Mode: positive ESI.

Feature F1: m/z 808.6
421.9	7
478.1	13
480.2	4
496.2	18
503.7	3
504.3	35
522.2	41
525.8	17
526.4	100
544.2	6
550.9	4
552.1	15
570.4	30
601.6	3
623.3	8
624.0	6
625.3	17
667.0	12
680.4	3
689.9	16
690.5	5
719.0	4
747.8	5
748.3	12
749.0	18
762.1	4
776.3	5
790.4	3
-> Ion formula probably C46H83NO8P+. It comes off at 22.2 min.

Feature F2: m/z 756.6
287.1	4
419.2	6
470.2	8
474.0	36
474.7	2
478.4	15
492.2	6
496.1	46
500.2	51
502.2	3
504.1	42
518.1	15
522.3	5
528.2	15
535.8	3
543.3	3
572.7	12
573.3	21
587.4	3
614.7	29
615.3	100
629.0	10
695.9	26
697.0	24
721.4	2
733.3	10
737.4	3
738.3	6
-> Ion formula probably C42H79NO8P+. A better scan would help confirm this. It comes off at 20.7 min.

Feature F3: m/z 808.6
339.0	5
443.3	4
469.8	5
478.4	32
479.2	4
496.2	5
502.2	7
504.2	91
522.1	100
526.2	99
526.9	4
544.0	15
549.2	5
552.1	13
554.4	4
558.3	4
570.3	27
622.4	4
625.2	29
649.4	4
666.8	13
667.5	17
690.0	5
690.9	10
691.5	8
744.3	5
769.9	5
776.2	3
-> Ion formula probably C46H83NO8P+. It comes off at 21.4 min.

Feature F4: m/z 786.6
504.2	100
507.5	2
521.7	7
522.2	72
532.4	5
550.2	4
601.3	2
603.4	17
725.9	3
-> Ion formula probably C44H85NO8P+. A better scan would help confirm this. It comes off at 24.8 min.

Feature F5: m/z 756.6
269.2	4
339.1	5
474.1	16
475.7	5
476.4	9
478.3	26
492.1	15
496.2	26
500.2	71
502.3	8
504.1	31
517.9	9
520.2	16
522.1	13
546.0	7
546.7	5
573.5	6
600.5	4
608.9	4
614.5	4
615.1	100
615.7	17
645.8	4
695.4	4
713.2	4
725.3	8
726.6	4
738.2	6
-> Ion formula probably C42H79NO8P+. A better scan would help confirm this. It comes off at 20.6 min.

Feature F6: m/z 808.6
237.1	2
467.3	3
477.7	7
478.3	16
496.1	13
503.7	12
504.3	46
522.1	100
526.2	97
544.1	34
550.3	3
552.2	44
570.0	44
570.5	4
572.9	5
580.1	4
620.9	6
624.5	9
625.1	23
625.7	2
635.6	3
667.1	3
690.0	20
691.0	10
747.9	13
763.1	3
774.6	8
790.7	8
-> Ion formula probably C46H83NO8P+. It comes off at 21.7 min.

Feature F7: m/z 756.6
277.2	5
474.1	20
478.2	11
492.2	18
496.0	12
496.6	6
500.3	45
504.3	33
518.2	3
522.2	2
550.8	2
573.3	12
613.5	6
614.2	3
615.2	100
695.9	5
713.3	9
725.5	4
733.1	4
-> Ion formula probably C42H79NO8P+. It comes off at 20.6 min.

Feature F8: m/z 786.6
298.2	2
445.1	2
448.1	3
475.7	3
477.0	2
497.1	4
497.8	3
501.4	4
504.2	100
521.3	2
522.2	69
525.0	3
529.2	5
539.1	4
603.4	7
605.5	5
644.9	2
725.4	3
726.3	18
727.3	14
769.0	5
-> Ion formula probably C44H85NO8P+. A better scan would help confirm this. It comes off at 24.6 min.

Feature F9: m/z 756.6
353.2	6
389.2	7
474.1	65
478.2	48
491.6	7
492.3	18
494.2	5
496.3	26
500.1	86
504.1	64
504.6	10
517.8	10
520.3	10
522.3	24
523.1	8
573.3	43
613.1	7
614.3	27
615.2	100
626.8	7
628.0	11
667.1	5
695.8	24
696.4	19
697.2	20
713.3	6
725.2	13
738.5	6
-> Ion formula probably C42H79NO8P+. It comes off at 20.7 min.

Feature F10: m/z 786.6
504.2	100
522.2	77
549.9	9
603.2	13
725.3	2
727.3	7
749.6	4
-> Ion formula probably C44H85NO8P+. A better scan would help confirm this. It comes off at 24.7 min.

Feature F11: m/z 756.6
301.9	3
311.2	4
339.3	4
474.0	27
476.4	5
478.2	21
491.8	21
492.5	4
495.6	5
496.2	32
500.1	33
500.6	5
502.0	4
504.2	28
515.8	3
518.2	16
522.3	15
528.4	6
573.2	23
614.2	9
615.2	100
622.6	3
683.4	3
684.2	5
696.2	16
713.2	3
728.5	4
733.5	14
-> Ion formula probably C42H79NO8P+. It comes off at 20.7 min.

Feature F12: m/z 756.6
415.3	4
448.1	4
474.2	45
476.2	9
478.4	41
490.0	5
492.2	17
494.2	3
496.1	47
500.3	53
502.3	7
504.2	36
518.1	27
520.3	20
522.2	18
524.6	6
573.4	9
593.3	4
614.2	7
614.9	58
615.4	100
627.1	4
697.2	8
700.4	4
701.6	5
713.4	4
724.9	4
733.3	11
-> Ion formula probably C42H79NO8P+. A better scan would help confirm this. It comes off at 20.6 min.

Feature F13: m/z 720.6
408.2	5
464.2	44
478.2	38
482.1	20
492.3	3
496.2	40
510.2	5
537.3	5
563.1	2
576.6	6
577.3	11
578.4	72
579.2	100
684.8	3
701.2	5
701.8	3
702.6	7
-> Ion formula probably C39H79NO8P+. It comes off at 22.6 min.

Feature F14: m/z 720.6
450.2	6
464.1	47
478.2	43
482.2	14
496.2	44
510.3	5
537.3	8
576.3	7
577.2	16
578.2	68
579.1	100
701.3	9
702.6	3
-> Ion formula probably C39H79NO8P+. It comes off at 22.7 min.

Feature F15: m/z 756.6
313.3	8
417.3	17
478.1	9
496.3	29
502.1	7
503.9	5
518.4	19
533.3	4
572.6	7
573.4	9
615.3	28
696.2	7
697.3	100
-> Ion formula probably C42H79NO8P+. It comes off at 20.9 min.

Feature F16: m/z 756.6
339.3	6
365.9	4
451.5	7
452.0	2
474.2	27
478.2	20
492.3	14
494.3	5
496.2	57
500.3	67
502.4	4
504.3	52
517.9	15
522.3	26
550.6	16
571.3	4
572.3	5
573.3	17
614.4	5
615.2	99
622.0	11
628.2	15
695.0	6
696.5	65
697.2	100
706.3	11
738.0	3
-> Ion formula probably C42H79NO8P+. A better scan would help confirm this. It comes off at 20.8 min.

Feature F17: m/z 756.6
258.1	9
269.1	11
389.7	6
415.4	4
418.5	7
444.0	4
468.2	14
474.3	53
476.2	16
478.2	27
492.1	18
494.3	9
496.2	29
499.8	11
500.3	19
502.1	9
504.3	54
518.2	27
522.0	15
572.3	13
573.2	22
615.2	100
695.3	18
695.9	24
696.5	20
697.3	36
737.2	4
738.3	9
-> Ion formula probably C42H79NO8P+. A better scan would help confirm this. It comes off at 20.7 min.

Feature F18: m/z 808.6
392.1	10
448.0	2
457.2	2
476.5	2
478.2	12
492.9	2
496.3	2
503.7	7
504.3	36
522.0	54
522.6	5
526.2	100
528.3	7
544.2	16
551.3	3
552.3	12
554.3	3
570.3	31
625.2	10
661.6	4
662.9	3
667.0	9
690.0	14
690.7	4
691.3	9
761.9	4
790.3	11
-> Ion formula probably C46H83NO8P+. It comes off at 21.3 min.

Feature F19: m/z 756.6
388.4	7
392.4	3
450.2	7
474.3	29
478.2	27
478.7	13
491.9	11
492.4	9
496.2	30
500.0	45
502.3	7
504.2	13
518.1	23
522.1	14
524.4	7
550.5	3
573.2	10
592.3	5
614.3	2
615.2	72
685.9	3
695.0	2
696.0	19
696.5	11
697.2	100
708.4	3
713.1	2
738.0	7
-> Ion formula probably C42H79NO8P+. It comes off at 20.8 min.

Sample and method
Sample origin: Homo sapiens
Preparation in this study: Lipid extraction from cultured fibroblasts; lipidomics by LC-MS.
Sample: genotype: PEX3 knockdown; material: fibroblast cells; treatment: human cytomegalovirus infection
Study: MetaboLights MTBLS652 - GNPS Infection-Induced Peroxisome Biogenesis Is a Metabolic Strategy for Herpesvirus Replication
Keywords: GNPS Metabolomics MetaboLights
